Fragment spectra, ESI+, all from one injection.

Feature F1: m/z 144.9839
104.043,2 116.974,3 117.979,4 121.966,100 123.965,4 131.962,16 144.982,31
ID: Best ion formula, uncertain: C5H2N2NaS+. A better scan would help confirm this. Some main peaks are unassigned, so the spectrum may be mixed. Retention time: 9.0 min.

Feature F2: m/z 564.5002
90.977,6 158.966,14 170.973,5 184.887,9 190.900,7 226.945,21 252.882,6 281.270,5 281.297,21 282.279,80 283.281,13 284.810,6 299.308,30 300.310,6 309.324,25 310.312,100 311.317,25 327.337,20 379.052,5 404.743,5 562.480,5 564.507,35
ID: A weak lead: Cer 33:0;O3, C33H67NO4, [M+Na]+. This ion alone may not settle the call. Retention time: 9.0 min.
Peak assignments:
- 282.279 C18H36NO+
- 310.312 C20H40NO+

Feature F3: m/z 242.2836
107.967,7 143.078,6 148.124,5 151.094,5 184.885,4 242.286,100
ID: Best ion formula, uncertain: C16H36N+. Retention time: 9.0 min.

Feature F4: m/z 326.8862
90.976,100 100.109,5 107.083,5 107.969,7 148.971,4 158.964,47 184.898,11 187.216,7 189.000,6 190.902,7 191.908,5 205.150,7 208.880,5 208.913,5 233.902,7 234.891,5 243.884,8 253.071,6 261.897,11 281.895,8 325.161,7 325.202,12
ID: Reads as inorganic or metal-containing ion. A better scan would help confirm this. Retention time: 9.0 min.

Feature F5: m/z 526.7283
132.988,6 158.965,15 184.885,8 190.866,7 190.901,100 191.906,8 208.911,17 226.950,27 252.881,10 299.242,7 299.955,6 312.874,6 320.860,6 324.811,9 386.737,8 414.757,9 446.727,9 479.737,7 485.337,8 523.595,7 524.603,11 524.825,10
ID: Reads as inorganic or metal-containing ion. A better scan would help confirm this. Retention time: 9.0 min.

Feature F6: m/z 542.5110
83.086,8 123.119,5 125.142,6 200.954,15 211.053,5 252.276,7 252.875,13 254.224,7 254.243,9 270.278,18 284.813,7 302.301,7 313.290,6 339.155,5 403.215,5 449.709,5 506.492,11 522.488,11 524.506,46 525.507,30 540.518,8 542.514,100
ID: The ion is C33H68NO4+. A better scan would help confirm this. Retention time: 9.0 min.

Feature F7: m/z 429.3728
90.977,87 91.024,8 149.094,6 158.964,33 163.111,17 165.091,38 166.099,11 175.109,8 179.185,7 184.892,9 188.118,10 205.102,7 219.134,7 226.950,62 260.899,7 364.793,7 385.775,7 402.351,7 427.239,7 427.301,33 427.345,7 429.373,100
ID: Best ion formula, uncertain: C29H49O2+. Retention time: 9.1 min.

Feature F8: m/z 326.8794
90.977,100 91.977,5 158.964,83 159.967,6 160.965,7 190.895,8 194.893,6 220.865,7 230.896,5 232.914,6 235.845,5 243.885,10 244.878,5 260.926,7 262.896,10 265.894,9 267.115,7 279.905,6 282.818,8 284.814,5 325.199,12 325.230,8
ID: Probably not a sample metabolite as such: salt cluster ion, C2H4O4Cl2F3Na3K+. A better scan would help confirm this. Retention time: 9.1 min.

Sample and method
Organism: Homo sapiens
Acquired on: impact
Study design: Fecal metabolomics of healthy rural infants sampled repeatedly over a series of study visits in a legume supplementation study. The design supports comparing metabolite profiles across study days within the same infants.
Material: feces
Clinical group: healthy
Method: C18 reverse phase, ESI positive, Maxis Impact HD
Time: day 24
Extract: ethanol-water (9:1)
Study: Malawi Legume Study
